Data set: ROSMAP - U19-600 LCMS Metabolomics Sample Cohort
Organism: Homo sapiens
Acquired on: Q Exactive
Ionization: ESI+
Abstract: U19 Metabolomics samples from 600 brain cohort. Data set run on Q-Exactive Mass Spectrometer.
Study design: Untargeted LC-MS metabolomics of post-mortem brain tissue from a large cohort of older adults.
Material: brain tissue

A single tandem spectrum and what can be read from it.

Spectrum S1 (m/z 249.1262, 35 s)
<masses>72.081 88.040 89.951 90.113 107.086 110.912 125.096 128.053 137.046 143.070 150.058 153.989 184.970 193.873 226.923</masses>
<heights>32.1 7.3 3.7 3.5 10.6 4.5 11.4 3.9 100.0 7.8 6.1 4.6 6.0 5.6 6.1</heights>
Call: Ion formula C10H21N2O3S+; adduct and structure open. A better scan would help confirm this. Much of the strong signal is not assigned to this ion.
